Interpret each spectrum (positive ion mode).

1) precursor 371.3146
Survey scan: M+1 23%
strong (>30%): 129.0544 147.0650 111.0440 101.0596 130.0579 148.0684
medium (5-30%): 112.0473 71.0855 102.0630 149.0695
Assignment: Likely Di(2-ethylhexyl) adipate, CCCCC(CC)COC(=O)CCCCC(=O)OCC(CC)CCCC or a close isomer (C22H42O4, [M+H]+). Estimated probability 0.87. Retention time: 36.2 min. Energy setting: 25.
Peak assignments: 147.0650 C6H11O4+; 129.0544 C6H9O3+; 111.0440 C6H7O2+; 101.0596 C5H9O2+; 71.0855 C5H11+
Chance of each structure for C22H42O4 [M+H]+: Di(2-ethylhexyl) adipate, CCCCC(CC)COC(=O)CCCCC(=O)OCC(CC)CCCC, p=0.44; something else, p=0.56

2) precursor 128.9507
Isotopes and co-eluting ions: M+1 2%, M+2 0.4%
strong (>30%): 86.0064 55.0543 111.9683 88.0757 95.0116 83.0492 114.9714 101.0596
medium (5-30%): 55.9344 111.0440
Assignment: No annotation. Retention time: 36.2 min. Energy setting: 25.

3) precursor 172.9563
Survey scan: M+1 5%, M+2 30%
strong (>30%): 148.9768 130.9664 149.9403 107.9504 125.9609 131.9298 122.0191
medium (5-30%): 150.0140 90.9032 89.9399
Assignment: Reads as inorganic or metal-containing ion. Estimated probability 0.80. Retention time: 36.2 min. Energy setting: 25.

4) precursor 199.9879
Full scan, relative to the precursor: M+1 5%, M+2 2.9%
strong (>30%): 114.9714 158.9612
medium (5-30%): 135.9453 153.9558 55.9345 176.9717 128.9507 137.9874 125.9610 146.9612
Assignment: Reads as inorganic or metal-containing ion. Estimated probability 0.80. Retention time: 36.3 min. Energy setting: 25.

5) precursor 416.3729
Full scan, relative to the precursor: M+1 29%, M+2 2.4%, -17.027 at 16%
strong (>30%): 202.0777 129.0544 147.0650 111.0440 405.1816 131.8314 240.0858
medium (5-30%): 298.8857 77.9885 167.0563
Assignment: Best ion formula, uncertain: C24H50NO4+. Retention time: 36.4 min. Energy setting: 25.

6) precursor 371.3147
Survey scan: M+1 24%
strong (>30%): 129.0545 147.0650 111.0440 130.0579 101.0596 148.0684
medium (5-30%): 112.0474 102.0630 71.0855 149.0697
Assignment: Likely Di(2-ethylhexyl) adipate, CCCCC(CC)COC(=O)CCCCC(=O)OCC(CC)CCCC or a close isomer (C22H42O4, [M+H]+). Likely class: Fatty Acyls. Estimated probability 0.87. Retention time: 36.4 min. Energy setting: 25.
Peak assignments: 147.0650 C6H11O4+; 129.0545 C6H9O3+; 111.0440 C6H7O2+; 101.0596 C5H9O2+; 71.0855 C5H11+
Chance of each structure for C22H42O4 [M+H]+: Di(2-ethylhexyl) adipate, CCCCC(CC)COC(=O)CCCCC(=O)OCC(CC)CCCC, p=0.44; something else, p=0.56

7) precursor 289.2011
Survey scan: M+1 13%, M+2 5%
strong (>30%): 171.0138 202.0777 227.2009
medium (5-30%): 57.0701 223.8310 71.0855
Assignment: By mass alone: 71.0855 C5H11+, 57.0701 C4H9+. Retention time: 36.4 min. Energy setting: 25.

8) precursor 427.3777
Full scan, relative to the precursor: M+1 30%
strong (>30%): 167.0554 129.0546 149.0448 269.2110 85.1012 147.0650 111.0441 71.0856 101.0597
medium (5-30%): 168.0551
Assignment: Likely formula C26H50O4 ([M+H]+, ion C26H51O4+). Estimated probability 0.99. Retention time: 36.4 min. Energy setting: 25.
Peak assignments: 269.2110 C16H29O3+; 147.0650 C6H11O4+; 129.0546 C6H9O3+; 111.0441 C6H7O2+; 101.0597 C5H9O2+; 85.1012 C6H13+; 71.0856 C5H11+
Chance of each structure for C26H50O4 [M+H]+: bis(8-methylnonyl) hexanedioate, CC(C)CCCCCCCOC(=O)CCCCC(=O)OCCCCCCCC(C)C, p=0.13; didecyl hexanedioate, CCCCCCCCCCOC(=O)CCCCC(=O)OCCCCCCCCCC, p=0.05; CC(C)CCCC(C)CCOC(=O)CCCCC(=O)OCCC(C)CCCC(C)C (in silico), p=0.04; bis(5-methyl-2-propan-2-ylhexyl) hexanedioate, CC(C)CCC(COC(=O)CCCCC(=O)OCC(CCC(C)C)C(C)C)C(C)C, p=0.04; bis(2-ethyloctyl) hexanedioate, CCCCCCC(CC)COC(=O)CCCCC(=O)OCC(CC)CCCCCC, p=0.04; something else, p=0.70

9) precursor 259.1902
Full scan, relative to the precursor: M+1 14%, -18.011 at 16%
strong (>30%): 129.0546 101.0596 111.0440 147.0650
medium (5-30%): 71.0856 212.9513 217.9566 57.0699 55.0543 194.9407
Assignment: Likely Mono(2-ethylhexyl) adipate, CCCCC(CC)COC(=O)CCCCC(=O)O or a close isomer (C14H26O4, [M+H]+). Likely class: Fatty Acyls. Estimated probability 0.82. Retention time: 36.5 min. Energy setting: 25.
Peak assignments: 147.0650 C6H11O4+; 129.0546 C6H9O3+; 111.0440 C6H7O2+; 101.0596 C5H9O2+; 71.0856 C5H11+; 57.0699 C4H9+; 55.0543 C4H7+
Chance of each structure for C14H26O4 [M+H]+: Mono(2-ethylhexyl) adipate, CCCCC(CC)COC(=O)CCCCC(=O)O, p=0.20; Diisobutyl adipate, CC(C)COC(=O)CCCCC(=O)OCC(C)C, p=0.04; something else, p=0.76

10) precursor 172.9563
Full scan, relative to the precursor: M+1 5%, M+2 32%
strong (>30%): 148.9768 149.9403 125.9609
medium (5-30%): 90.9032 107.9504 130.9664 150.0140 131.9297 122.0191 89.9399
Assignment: Reads as inorganic or metal-containing ion. Estimated probability 0.80. Retention time: 36.5 min. Energy setting: 25.

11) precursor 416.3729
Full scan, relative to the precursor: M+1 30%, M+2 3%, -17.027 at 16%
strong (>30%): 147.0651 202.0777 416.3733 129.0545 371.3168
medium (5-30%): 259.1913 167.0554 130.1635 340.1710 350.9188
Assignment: Best ion formula, uncertain: C24H50NO4+. A better scan would help confirm this. Retention time: 36.7 min. Energy setting: 25.

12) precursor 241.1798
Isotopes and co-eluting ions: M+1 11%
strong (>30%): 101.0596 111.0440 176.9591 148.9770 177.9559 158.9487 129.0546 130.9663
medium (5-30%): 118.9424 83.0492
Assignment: Composition C14H25O3+; not identified further. This ion alone may not settle the call. Much of the strong signal is not assigned to this ion. Retention time: 36.7 min. Energy setting: 25.

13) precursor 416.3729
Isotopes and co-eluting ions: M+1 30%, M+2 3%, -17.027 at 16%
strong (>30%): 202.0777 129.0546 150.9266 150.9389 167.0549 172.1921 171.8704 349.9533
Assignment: Best ion formula, uncertain: C24H50NO4+. A better scan would help confirm this. Much of the strong signal is not assigned to this ion. Retention time: 36.7 min. Energy setting: 25.

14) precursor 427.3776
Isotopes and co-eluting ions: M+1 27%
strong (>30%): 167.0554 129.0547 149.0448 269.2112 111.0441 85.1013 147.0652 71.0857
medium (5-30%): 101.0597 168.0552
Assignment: Likely formula C26H50O4 ([M+H]+, ion C26H51O4+). Likely class: Fatty Acyls. Estimated probability 0.99. Retention time: 36.7 min. Energy setting: 25.
Peak assignments: 269.2112 C16H29O3+; 147.0652 C6H11O4+; 129.0547 C6H9O3+; 111.0441 C6H7O2+; 101.0597 C5H9O2+; 85.1013 C6H13+; 71.0857 C5H11+
Chance of each structure for C26H50O4 [M+H]+: bis(8-methylnonyl) hexanedioate, CC(C)CCCCCCCOC(=O)CCCCC(=O)OCCCCCCCC(C)C, p=0.13; didecyl hexanedioate, CCCCCCCCCCOC(=O)CCCCC(=O)OCCCCCCCCCC, p=0.05; CC(C)CCCC(C)CCOC(=O)CCCCC(=O)OCCC(C)CCCC(C)C (in silico), p=0.04; bis(5-methyl-2-propan-2-ylhexyl) hexanedioate, CC(C)CCC(COC(=O)CCCCC(=O)OCC(CCC(C)C)C(C)C)C(C)C, p=0.04; bis(2-ethyloctyl) hexanedioate, CCCCCCC(CC)COC(=O)CCCCC(=O)OCC(CC)CCCCCC, p=0.04; something else, p=0.70

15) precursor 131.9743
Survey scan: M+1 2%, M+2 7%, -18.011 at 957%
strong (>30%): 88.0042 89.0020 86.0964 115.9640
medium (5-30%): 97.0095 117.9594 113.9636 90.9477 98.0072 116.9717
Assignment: Precursor loses H2O to 113.9636. Retention time: 36.7 min. Energy setting: 25.

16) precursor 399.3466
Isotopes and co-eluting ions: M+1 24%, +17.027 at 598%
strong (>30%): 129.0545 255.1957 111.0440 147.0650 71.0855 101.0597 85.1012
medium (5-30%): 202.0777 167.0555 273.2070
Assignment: Likely formula C24H46O4 ([M+H]+, ion C24H47O4+). Estimated probability 0.99. Retention time: 36.8 min. Energy setting: 25.
Peak assignments: 273.2070 C15H29O4+; 255.1957 C15H27O3+; 147.0650 C6H11O4+; 129.0545 C6H9O3+; 111.0440 C6H7O2+; 101.0597 C5H9O2+; 85.1012 C6H13+; 71.0855 C5H11+
Chance of each structure for C24H46O4 [M+H]+: bis(7-methyloctyl) hexanedioate, CC(C)CCCCCCOC(=O)CCCCC(=O)OCCCCCCC(C)C, p=0.21; bis(3,5,5-trimethylhexyl) hexanedioate, CC(CCOC(=O)CCCCC(=O)OCCC(C)CC(C)(C)C)CC(C)(C)C, p=0.05; something else, p=0.74

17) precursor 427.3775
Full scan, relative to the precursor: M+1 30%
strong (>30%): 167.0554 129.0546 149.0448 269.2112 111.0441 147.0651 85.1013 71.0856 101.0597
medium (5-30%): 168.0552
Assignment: Likely formula C26H50O4 ([M+H]+, ion C26H51O4+). Estimated probability 0.99. Retention time: 36.8 min. Energy setting: 25.
Peak assignments: 269.2112 C16H29O3+; 147.0651 C6H11O4+; 129.0546 C6H9O3+; 111.0441 C6H7O2+; 101.0597 C5H9O2+; 85.1013 C6H13+; 71.0856 C5H11+
Chance of each structure for C26H50O4 [M+H]+: bis(8-methylnonyl) hexanedioate, CC(C)CCCCCCCOC(=O)CCCCC(=O)OCCCCCCCC(C)C, p=0.13; didecyl hexanedioate, CCCCCCCCCCOC(=O)CCCCC(=O)OCCCCCCCCCC, p=0.05; CC(C)CCCC(C)CCOC(=O)CCCCC(=O)OCCC(C)CCCC(C)C (in silico), p=0.04; bis(5-methyl-2-propan-2-ylhexyl) hexanedioate, CC(C)CCC(COC(=O)CCCCC(=O)OCC(CCC(C)C)C(C)C)C(C)C, p=0.04; bis(2-ethyloctyl) hexanedioate, CCCCCCC(CC)COC(=O)CCCCC(=O)OCC(CC)CCCCCC, p=0.04; something else, p=0.70

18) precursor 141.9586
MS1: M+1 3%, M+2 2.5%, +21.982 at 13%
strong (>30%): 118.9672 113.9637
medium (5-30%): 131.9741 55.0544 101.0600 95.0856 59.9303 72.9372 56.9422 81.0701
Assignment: Reads as inorganic or metal-containing ion. Estimated probability 0.80. Retention time: 36.9 min. Energy setting: 25.

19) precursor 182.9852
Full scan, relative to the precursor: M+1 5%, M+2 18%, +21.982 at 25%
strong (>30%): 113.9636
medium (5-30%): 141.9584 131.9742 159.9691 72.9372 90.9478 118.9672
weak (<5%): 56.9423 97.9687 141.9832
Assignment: Reads as inorganic or metal-containing ion. Estimated probability 0.80. Retention time: 36.9 min. Energy setting: 25.

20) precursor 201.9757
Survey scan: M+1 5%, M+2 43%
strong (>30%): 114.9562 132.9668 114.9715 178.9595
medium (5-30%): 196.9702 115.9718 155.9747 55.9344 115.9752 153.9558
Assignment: Reads as inorganic or metal-containing ion. Estimated probability 0.80. Retention time: 36.9 min. Energy setting: 25.

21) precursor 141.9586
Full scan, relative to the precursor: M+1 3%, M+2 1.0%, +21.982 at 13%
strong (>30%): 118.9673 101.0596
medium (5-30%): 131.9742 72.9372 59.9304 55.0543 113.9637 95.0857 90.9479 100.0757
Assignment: Reads as inorganic or metal-containing ion. A better scan would help confirm this. Estimated probability 0.78. Retention time: 37.0 min. Energy setting: 25.

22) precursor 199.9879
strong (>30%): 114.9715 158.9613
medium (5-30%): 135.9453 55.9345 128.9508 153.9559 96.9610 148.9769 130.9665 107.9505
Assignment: Reads as inorganic or metal-containing ion. Estimated probability 0.80. The spectrum may be mixed. Retention time: 37.0 min. Energy setting: 25.

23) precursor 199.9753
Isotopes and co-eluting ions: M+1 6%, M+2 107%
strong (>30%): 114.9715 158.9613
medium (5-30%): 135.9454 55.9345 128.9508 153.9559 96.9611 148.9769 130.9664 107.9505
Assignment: Reads as inorganic or metal-containing ion. Estimated probability 0.80. Retention time: 37.0 min. Energy setting: 25.

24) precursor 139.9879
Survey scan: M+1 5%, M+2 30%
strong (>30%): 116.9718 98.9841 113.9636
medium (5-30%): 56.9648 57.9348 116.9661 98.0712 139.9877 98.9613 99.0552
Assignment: Reads as inorganic or metal-containing ion. Estimated probability 0.80. Retention time: 37.0 min. Energy setting: 25.

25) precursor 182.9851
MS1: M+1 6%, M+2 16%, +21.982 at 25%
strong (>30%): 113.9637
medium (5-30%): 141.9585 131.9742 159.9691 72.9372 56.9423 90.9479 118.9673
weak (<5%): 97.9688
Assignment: Reads as inorganic or metal-containing ion. Estimated probability 0.80. Retention time: 37.0 min. Energy setting: 25.

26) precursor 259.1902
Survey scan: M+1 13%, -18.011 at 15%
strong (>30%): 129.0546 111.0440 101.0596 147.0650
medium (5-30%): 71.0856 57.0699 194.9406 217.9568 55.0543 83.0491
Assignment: Likely Mono(2-ethylhexyl) adipate, CCCCC(CC)COC(=O)CCCCC(=O)O or a close isomer (C14H26O4, [M+H]+). Estimated probability 0.82. Retention time: 37.0 min. Energy setting: 25.
Peak assignments: 147.0650 C6H11O4+; 129.0546 C6H9O3+; 111.0440 C6H7O2+; 101.0596 C5H9O2+; 83.0491 C5H7O+; 71.0856 C5H11+; 57.0699 C4H9+; 55.0543 C4H7+
Chance of each structure for C14H26O4 [M+H]+: Mono(2-ethylhexyl) adipate, CCCCC(CC)COC(=O)CCCCC(=O)O, p=0.20; Diisobutyl adipate, CC(C)COC(=O)CCCCC(=O)OCC(C)C, p=0.04; something else, p=0.76

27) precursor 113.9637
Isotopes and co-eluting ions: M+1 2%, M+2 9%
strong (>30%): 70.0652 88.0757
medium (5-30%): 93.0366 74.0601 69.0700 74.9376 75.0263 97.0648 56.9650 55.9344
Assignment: Probably not a sample metabolite as such: iron adduct ion, FeC2H4NO+. A better scan would help confirm this. Estimated probability 0.88. Retention time: 37.1 min. Energy setting: 25.

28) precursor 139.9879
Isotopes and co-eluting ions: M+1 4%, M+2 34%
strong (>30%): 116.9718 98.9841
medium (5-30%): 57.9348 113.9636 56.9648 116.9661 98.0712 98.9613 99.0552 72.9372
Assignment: Reads as inorganic or metal-containing ion. Estimated probability 0.80. Retention time: 37.1 min. Energy setting: 25.

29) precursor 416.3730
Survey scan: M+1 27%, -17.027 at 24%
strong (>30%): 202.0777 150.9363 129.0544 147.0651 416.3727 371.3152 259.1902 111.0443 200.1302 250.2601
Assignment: Best ion formula, uncertain: C24H50NO4+. Estimated probability 0.69. Retention time: 37.2 min. Energy setting: 25.
Peak assignments: 416.3727 C24H50NO4+ (precursor); 371.3152 C22H43O4+; 259.1902 C14H27O4+; 147.0651 C6H11O4+; 129.0544 C6H9O3+; 111.0443 C6H7O2+

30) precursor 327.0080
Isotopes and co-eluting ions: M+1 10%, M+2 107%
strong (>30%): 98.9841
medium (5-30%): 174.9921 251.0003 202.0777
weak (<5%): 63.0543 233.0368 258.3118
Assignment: Best ion formula, uncertain: C9H19Cl3O4P+. Estimated probability 0.88. Retention time: 37.2 min. Energy setting: 25.
Chance of each structure for C9H18Cl3O4P [M+H]+: Tris(1-chloro-2-propyl)phosphate, CC(CCl)OP(=O)(OC(C)CCl)OC(C)CCl, p=0.30; Tris(2-chloropropyl) phosphate, CC(Cl)COP(=O)(OCC(C)Cl)OCC(C)Cl, p=0.04; something else, p=0.66

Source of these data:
Organism or sample type: Homo sapiens
MS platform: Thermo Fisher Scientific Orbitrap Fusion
Extract: methanol
Clinical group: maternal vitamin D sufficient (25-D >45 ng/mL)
Material: breast milk
Run details: vitamin d status: High; chromatography: Reversed phase; Phenomenex Luna C18 (100 mm x 1 mm, 3-micron, 100 angstrom Pore); sample source: Maternal Breast Milk MS Ionization
Dataset: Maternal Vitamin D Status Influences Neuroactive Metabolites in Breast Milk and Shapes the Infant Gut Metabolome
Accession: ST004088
